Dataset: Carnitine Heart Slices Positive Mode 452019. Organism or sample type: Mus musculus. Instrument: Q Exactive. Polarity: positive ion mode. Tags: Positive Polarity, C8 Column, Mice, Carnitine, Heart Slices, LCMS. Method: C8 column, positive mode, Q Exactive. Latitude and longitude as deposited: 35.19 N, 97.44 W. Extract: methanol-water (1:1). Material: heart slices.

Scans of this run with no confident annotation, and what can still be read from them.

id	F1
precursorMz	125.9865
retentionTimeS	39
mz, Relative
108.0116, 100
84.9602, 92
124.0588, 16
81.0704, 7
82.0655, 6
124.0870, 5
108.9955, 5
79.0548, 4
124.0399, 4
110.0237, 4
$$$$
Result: Unknown.

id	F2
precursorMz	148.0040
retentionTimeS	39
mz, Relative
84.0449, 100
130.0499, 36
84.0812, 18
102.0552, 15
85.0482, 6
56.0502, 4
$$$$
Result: Ion formula probably C2H7NNaO3S+. The call may need more than this one scan. Much of the strong signal is not assigned to this ion.

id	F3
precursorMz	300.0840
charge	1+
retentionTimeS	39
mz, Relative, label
202.1073, 100, C9H16NO4+ loss of H3PO4
136.0618, 72, C4H10NO4+
285.9259, 35, 
69.0706, 20, C5H9+
85.0289, 19, C4H5O2+
142.0860, 18, C7H12NO2+
57.0705, 17, C4H9+
280.1171, 16, 
153.0407, 16, 
95.0859, 16, C7H11+
276.0753, 15, 
81.0704, 14, C6H9+
124.0761, 13, C7H10NO+
98.0240, 13, C4H4NO2+
196.9329, 13, 
276.8983, 13, 
120.0809, 12, C8H10N+
126.0222, 12, 
154.9415, 12, 
84.0813, 11, C5H10N+
203.1104, 11, 
84.0448, 11, C4H6NO+
$$$$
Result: C9H19NO8P+; most likely C9H18NO8P as [M+H]+. No structure assigned. This scan alone may not settle the call. (p = 0.86).
Structure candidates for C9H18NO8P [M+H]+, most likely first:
  Phosphopantothenic acid, CC(C)(COP(=O)(O)O)C(O)C(=O)NCCC(=O)O, p=0.37
  not listed, p=0.63

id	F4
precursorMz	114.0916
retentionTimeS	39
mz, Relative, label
114.0915, 100, C6H12NO+ (precursor)
72.9377, 73, 
70.0657, 62, C4H8N+ loss of C2H4O
69.0705, 22, C5H9+ loss of CH3NO
69.0341, 21, C4H5O+ loss of C2H7N
70.0293, 17, C3H4NO+ loss of C3H8
90.9480, 14, 
86.0716, 10, 
96.0084, 10, 
79.0547, 10, C6H7+ loss of H2O + NH3
71.0498, 8, C4H7O+ loss of C2H5N
96.0812, 7, C6H10N+ loss of H2O
55.0186, 6, C3H3O+ loss of C3H9N
68.0502, 6, C4H6N+ loss of C2H6O
97.0650, 6, C6H9O+ loss of NH3
112.0506, 6, 
67.0548, 6, C5H7+ loss of CH5NO
87.0444, 5, 
74.9382, 5, 
72.0448, 4, C3H6NO+ loss of C3H6
56.9655, 4, 
95.0494, 3, 
$$$$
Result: C6H12NO+; most likely C6H11NO as [M+H]+. No structure assigned. (p = 0.82).
Structure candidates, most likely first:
  Caprolactam, OC1=NCCCCC1 as [M+H]+, p=0.27
  Aminocaproic acid, NCCCCCC(=O)O as [M+H-H2O]+, p=0.04
  not listed, p=0.69

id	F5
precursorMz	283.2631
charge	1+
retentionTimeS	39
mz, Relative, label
137.0459, 100, 
69.0705, 42, C5H9+
152.0567, 34, 
153.0407, 31, 
57.0707, 28, C4H9+
71.0861, 23, C5H11+
81.0704, 22, C6H9+
83.0860, 22, C6H11+
95.0860, 20, C7H11+
55.0550, 18, C4H7+
265.0075, 18, 
97.1015, 18, C7H13+
121.1015, 14, C9H13+
93.0704, 13, C7H9+
97.0653, 12, C6H9O+
67.0547, 12, C5H7+
109.1012, 12, C8H13+
135.1171, 12, C10H15+
120.9664, 12, 
85.1017, 12, C6H13+
150.0777, 12, 
79.0549, 11, C6H7+
$$$$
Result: Ion formula C18H35O2+; adduct and structure open. (p = 1.00)

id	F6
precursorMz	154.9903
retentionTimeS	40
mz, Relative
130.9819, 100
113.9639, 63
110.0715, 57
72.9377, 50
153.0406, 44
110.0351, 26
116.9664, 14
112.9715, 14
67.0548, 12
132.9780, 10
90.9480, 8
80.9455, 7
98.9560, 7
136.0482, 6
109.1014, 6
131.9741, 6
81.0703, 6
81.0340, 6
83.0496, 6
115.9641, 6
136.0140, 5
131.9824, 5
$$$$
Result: Reads as iron adduct ion (FeC4H7N2O+). This scan alone may not settle the call. (p = 0.92)

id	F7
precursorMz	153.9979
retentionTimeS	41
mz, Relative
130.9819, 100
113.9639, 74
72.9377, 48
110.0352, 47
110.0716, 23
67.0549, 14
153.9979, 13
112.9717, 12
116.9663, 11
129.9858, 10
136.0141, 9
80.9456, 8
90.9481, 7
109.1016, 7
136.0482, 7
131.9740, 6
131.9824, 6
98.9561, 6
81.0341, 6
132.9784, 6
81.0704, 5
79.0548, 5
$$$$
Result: Reads as inorganic or metal-containing ion. This scan alone may not settle the call. (p = 0.78)

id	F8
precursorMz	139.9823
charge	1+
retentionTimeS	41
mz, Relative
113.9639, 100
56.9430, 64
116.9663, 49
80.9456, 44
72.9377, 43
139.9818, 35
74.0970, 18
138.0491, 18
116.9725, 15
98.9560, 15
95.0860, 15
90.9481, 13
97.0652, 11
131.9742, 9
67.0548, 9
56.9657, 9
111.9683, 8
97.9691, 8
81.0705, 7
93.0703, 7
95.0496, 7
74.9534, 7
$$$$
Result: Reads as inorganic or metal-containing ion. (p = 0.80)

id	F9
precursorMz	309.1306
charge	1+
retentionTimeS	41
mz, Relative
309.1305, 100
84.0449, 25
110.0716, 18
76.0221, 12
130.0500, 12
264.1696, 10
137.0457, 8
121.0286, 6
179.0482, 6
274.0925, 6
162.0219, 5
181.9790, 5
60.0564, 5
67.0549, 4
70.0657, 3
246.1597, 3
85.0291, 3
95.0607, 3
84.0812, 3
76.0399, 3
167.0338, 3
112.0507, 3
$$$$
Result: Low-mass fragments fit 130.0500 C5H8NO3+, 112.0507 C4H6N3O+, 110.0716 C5H8N3+, 95.0607 C5H7N2+, 85.0291 C4H5O2+, 84.0812 C5H10N+, 84.0449 C4H6NO+, 76.0399 C2H6NO2+, 70.0657 C4H8N+, 67.0549 C5H7+. Possible markers: 110.0716 (histidine immonium), 84.0449 (glutamate or glutamine fragment).

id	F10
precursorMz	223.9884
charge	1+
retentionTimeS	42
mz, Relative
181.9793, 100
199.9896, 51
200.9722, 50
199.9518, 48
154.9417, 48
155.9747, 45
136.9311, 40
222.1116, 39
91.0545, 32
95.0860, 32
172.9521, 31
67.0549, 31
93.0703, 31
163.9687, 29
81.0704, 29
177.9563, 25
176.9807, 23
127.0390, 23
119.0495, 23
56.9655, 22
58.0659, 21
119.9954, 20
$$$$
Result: Reads as inorganic or metal-containing ion. This scan alone may not settle the call. (p = 0.78)

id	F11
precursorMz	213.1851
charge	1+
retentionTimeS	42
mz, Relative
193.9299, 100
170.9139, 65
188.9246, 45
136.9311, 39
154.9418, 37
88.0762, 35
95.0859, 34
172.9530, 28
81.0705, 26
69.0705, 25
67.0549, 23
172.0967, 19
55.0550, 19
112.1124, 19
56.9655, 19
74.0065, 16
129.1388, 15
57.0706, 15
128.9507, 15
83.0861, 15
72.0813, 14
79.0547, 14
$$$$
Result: Low-mass fragments fit 95.0859 C7H11+, 83.0861 C6H11+, 81.0705 C6H9+, 69.0705 C5H9+, 67.0549 C5H7+, 57.0706 C4H9+, 55.0550 C4H7+.

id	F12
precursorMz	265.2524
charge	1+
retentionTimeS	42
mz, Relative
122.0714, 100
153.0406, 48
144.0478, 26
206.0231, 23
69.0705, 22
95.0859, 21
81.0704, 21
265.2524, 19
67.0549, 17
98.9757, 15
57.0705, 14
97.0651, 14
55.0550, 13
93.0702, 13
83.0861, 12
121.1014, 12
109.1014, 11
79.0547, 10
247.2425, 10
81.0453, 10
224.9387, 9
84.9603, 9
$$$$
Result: Ion formula C18H33O+; adduct and structure open.

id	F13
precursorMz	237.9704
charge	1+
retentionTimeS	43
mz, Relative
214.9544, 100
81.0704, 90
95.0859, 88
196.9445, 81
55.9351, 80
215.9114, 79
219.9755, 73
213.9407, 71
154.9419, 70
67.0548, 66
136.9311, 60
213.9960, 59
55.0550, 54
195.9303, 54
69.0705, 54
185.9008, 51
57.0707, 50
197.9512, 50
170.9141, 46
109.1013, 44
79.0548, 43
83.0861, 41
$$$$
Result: Reads as inorganic or metal-containing ion. This scan alone may not settle the call. (p = 0.78)

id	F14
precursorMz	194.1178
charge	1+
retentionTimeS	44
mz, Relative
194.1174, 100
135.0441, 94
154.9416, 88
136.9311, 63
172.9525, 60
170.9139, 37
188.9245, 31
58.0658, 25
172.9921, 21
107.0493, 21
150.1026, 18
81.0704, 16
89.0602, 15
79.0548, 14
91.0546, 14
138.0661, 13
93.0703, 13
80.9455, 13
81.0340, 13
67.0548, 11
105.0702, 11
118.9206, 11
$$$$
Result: C11H16NO2+; most likely C11H15NO2 as [M+H]+. No structure assigned.

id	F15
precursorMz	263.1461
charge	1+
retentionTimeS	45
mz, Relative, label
132.0768, 100, C4H10N3O2+
85.0289, 50, C4H5O2+
122.0714, 39, C6H8N3+
90.0553, 26, C3H8NO2+
181.9791, 22, 
197.9516, 17, 
81.0704, 16, 
261.1297, 15, 
238.9335, 12, 
69.0704, 12, 
95.0858, 12, 
199.9910, 11, 
144.0477, 10, 
67.0548, 10, 
238.9577, 10, 
91.0545, 9, 
56.9655, 9, 
93.0703, 8, 
199.9517, 8, 
55.0550, 8, C4H7+
84.9602, 7, 
79.0548, 7, 
$$$$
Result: Likely Creatine, CN(CC(=O)O)C(=N)N (C4H9N3O2, [2M+H]+). Likely class: Carboxylic acids and derivatives. This ion alone may not settle the call. (p = 0.75)

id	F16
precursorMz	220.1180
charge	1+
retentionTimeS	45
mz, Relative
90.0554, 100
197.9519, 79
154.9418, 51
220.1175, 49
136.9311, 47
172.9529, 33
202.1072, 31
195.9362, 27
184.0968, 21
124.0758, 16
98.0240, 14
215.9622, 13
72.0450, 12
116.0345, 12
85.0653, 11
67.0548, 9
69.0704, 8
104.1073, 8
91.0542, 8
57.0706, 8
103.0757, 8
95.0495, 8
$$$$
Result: Likely pantothenic acid, CC(C)(CO)C(O)C(=O)NCCC(=O)O (C9H17NO5, [M+H]+).

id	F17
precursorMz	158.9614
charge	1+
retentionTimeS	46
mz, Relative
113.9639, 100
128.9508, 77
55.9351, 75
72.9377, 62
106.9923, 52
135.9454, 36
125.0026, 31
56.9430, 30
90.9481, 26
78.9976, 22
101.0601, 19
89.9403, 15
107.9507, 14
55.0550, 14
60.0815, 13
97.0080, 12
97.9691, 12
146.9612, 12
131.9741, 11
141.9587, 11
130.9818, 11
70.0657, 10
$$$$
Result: Reads as inorganic or metal-containing ion. (p = 0.80)

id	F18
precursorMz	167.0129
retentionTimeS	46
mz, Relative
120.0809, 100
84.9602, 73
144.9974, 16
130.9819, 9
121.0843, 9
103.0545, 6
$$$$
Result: Reads as calcium adduct ion (CaC5H7N2O2+). This scan alone may not settle the call. (p = 0.84)

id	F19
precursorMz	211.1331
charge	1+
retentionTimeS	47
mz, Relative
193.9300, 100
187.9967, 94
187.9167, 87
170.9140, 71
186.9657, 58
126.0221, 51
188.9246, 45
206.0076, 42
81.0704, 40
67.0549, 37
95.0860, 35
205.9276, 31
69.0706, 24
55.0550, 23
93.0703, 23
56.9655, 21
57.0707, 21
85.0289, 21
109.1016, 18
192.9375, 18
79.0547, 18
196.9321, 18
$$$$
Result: Low-mass fragments fit 109.1016 C8H13+, 95.0860 C7H11+, 93.0703 C7H9+, 85.0289 C4H5O2+, 81.0704 C6H9+, 79.0547 C6H7+, 69.0706 C5H9+, 67.0549 C5H7+, 57.0707 C4H9+, 55.0550 C4H7+.

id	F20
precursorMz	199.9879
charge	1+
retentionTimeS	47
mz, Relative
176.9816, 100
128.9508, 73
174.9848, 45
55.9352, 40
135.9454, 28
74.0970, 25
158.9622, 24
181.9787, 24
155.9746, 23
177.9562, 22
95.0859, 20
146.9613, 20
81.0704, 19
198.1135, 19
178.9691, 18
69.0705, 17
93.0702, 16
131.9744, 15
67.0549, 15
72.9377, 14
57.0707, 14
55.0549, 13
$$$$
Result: Reads as inorganic or metal-containing ion. (p = 0.80)

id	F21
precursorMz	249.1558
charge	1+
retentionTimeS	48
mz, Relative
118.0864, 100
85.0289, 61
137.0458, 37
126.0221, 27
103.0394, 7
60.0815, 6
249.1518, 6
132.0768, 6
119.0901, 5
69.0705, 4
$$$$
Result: Low-mass fragments fit 118.0864 C5H12NO2+, 60.0815 C3H10N+.

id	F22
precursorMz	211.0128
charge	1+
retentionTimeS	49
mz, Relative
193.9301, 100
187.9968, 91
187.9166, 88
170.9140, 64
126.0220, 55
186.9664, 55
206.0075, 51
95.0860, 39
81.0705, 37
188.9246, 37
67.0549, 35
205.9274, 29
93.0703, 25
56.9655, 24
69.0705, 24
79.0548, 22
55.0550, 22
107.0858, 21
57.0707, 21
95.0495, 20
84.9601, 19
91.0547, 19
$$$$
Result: No annotation.
